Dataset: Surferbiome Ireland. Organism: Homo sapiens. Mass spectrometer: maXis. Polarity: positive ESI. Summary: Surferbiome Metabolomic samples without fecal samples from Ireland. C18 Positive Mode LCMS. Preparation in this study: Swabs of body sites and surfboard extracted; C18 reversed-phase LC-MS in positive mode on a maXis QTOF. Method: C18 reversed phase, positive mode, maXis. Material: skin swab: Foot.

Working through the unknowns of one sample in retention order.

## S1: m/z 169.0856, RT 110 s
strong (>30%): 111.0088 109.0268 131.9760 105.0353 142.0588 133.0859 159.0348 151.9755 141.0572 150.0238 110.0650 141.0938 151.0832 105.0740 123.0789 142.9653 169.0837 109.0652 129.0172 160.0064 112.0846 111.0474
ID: Tentative composition C9H13O3+. Much of the strong signal is not assigned to this ion.

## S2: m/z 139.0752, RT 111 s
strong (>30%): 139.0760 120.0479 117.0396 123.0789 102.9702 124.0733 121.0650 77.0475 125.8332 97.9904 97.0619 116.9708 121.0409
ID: Tentative composition C8H11O2+.

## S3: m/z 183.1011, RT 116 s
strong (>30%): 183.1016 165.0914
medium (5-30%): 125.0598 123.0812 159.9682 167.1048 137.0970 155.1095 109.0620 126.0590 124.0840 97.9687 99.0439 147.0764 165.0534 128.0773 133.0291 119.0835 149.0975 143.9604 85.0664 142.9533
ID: Tentative composition C10H15O3+.

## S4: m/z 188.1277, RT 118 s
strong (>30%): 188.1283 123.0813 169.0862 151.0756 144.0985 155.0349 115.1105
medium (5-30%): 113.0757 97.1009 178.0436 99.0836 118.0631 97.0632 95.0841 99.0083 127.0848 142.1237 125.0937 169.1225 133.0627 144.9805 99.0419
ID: Tentative composition C9H18NO3+. Much of the strong signal is not assigned to this ion.

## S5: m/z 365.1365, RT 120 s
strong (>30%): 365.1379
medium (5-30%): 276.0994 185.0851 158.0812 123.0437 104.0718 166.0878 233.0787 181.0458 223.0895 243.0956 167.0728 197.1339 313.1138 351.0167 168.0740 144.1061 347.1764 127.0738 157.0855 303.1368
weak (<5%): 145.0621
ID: Tentative composition C20H22NaO5+. This ion alone may not settle the call.

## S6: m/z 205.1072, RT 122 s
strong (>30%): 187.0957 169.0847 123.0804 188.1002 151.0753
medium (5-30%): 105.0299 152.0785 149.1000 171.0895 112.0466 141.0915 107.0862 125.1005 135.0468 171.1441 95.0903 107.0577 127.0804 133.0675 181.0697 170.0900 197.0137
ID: Ion C9H17O5+, likely [M+H]+ of C9H16O5; structure open.

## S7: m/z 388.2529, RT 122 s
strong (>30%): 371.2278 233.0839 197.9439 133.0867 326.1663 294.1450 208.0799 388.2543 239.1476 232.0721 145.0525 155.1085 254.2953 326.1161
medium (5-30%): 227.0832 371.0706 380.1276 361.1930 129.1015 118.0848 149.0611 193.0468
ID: Small ions: 133.0867 C6H13O3+. Commonly read as 133.0867 (polyethylene glycol unit), though other structures fit.

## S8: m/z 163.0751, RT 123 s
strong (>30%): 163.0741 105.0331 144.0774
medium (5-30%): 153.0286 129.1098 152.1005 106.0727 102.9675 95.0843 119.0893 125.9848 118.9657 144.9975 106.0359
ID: Tentative composition C10H11O2+. Possibly formed in the source.

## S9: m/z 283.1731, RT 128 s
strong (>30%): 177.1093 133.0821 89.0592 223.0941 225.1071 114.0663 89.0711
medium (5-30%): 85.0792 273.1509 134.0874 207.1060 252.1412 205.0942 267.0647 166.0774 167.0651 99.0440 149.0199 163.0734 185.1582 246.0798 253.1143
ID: Small ions: 89.0711 C3H9N2O+, 89.0592 C4H9O2+. Commonly read as 89.0592 (polyethylene glycol unit), though other structures fit.

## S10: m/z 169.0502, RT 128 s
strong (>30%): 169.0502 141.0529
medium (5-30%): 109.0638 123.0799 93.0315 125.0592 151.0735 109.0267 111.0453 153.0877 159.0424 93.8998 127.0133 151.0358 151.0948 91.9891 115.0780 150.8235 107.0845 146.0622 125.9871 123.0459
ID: Ion formula C8H9O4+; adduct and structure open.

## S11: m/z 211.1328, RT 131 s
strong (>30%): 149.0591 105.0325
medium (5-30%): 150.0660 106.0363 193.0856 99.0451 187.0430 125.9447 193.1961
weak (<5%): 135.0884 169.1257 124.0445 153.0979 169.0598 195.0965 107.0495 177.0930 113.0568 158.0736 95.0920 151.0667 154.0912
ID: Ion C12H19O3+, likely [M+H]+ of C12H18O3; structure open. A better scan would help confirm this.
Peak formulas, by exact mass: 149.0591 = C9H9O2+ (loss of C3H10O) | 107.0495 = C7H7O+ | 105.0325 = C7H5O+ | 99.0451 = C5H7O2+
Candidates for C12H18O3 [M+H]+, with the chance of each: CC(=O)C=CC1C2(C)CC(O)CC1(C)O2, p=0.10 | not listed, p=0.90

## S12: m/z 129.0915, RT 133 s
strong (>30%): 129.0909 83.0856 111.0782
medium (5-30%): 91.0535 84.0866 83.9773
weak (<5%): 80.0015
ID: Ion formula C7H13O2+; adduct and structure open. A better scan would help confirm this.

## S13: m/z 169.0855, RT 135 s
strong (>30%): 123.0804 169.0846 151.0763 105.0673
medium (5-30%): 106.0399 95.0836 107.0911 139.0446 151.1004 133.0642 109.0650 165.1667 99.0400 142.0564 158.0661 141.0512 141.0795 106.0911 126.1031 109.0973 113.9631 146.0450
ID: Ion C9H13O3+, likely [M+H]+ of C9H12O3; structure open.

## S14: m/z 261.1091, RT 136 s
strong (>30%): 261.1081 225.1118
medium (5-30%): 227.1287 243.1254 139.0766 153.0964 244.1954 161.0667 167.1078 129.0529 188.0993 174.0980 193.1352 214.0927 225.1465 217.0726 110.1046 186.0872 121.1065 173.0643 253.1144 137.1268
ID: Tentative composition C13H18NaO4+. This ion alone may not settle the call. Much of the strong signal is not assigned to this ion.

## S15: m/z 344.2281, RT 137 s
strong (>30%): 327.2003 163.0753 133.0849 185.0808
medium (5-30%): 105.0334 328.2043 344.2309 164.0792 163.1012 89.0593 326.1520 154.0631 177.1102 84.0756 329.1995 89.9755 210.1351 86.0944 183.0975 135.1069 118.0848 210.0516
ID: [M+NH4]+ of C14H30O8, probably heptaethylene glycol, OCCOCCOCCOCCOCCOCCOCCO. Likely class: Organooxygen compounds.
Peak formulas, by exact mass: 344.2309 = precursor | 327.2003 = C14H31O8+ (loss of NH3) | 185.0808 = C9H13O4+ | 163.0753 = C10H11O2+ | 133.0849 = C6H13O3+ from *CCOCCOCCO | 105.0334 = C7H5O+ | 89.0593 = C4H9O2+ from *CCOCCO
Candidates for C14H30O8 [M+NH4]+, with the chance of each: heptaethylene glycol, OCCOCCOCCOCCOCCOCCOCCO, p=0.86 | not listed, p=0.14

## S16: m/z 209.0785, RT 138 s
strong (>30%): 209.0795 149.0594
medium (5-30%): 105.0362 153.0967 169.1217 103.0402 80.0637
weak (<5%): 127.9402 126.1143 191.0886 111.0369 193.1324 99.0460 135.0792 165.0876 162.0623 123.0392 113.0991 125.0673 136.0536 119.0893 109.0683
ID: Tentative composition C9H14NaO4+.

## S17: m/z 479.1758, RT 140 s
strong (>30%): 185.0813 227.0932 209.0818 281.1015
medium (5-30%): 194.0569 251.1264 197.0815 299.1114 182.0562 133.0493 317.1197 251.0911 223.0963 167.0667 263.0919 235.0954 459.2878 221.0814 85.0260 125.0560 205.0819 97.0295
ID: [M+H]+ of C20H30O13; probably Kelampayoside A, COc1cc(OC2OC(COC3OCC(O)(CO)C3O)C(O)C(O)C2O)cc(OC)c1OC or a near isomer. Likely class: Organooxygen compounds.
Peak formulas, by exact mass: 299.1114 = C14H19O7+ | 281.1015 = C14H17O6+ | 263.0919 = C14H15O5+ | 251.1264 = C14H19O4+ | 251.0911 = C13H15O5+ | 235.0954 = C13H15O4+ | 223.0963 = C12H15O4+ | 221.0814 = C12H13O4+ | 209.0818 = C11H13O4+ | 197.0815 = C10H13O4+ | 194.0569 = C10H10O4+• | 185.0813 = C9H13O4+ | 182.0562 = C9H10O4+• | 133.0493 = C5H9O4+
Candidates for C20H30O13 [M+H]+, with the chance of each: Kelampayoside A, COc1cc(OC2OC(COC3OCC(O)(CO)C3O)C(O)C(O)C2O)cc(OC)c1OC, p=0.23 | COc1cc(OC2OC(COC3OCC(O)C(O)C3O)C(O)C(O)C2O)cc(OC)c1OC, p=0.03 | not listed, p=0.74

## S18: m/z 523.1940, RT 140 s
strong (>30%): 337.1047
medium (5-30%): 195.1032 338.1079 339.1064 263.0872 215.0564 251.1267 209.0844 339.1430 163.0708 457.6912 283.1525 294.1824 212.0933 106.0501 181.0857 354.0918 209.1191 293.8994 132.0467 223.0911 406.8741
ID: Tentatively Ticagrelor, CCCSc1nc(NC2CC2c2ccc(F)c(F)c2)c2nnn(C3CC(OCCO)C(O)C3O)c2n1 (C23H28F2N6O4S, [M+H]+).
Peak formulas, by exact mass: 106.0501 = C3H8NO3+
Candidates for C23H28F2N6O4S [M+H]+, with the chance of each: Ticagrelor, CCCSc1nc(NC2CC2c2ccc(F)c(F)c2)c2nnn(C3CC(OCCO)C(O)C3O)c2n1, p=0.62 | not listed, p=0.38

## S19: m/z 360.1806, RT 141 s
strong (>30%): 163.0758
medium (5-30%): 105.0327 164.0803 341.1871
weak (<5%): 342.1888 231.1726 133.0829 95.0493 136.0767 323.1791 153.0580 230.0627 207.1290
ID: Tentative composition C20H26NO5+.
Peak formulas, by exact mass: 163.0758 = C10H11O2+ | 105.0327 = C7H5O+

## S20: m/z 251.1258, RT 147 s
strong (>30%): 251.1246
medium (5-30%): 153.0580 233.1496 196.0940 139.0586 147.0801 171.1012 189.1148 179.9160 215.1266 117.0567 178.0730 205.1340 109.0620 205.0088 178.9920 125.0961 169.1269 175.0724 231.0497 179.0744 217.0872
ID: Tentative composition C12H20NaO4+. This ion alone may not settle the call.

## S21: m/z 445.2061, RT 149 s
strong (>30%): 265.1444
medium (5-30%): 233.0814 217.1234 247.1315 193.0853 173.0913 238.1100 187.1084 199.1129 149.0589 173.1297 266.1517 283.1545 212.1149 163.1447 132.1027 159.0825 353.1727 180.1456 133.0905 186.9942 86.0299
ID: Ion C21H33O10+, likely [M+H]+ of C21H32O10; structure open.
Peak formulas, by exact mass: 283.1545 = C15H23O5+ | 266.1517 = C15H22O4+• | 265.1444 = C15H21O4+ | 247.1315 = C15H19O3+ | 233.0814 = C13H13O4+ | 217.1234 = C14H17O2+ | 199.1129 = C14H15O+ | 193.0853 = C11H13O3+ | 149.0589 = C9H9O2+
Candidates for C21H32O10 [M+H]+, with the chance of each: dihydrophaseic acid 4-O-glucoside, CC(C=CC1(O)C2(C)COC1(C)CC(OC1OC(CO)C(O)C(O)C1O)C2)=CC(=O)O, p=0.43 | not listed, p=0.57

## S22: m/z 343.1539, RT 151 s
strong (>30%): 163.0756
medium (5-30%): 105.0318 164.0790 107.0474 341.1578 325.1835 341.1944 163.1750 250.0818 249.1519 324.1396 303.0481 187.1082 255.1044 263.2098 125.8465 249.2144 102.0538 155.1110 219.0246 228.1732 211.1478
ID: [M+H]+ of C20H22O5; probably Di(propylene glycol) dibenzoate, CC(COCC(C)OC(=O)c1ccccc1)OC(=O)c1ccccc1 or a near isomer.
Peak formulas, by exact mass: 211.1478 = C16H19+ | 163.0756 = C10H11O2+
Candidates for C20H22O5 [M+H]+, with the chance of each: Di(propylene glycol) dibenzoate, CC(COCC(C)OC(=O)c1ccccc1)OC(=O)c1ccccc1, p=0.43 | 2-(2-benzoyloxypropoxy)propyl benzoate, CC(COC(=O)c1ccccc1)OCC(C)OC(=O)c1ccccc1, p=0.06 | not listed, p=0.51
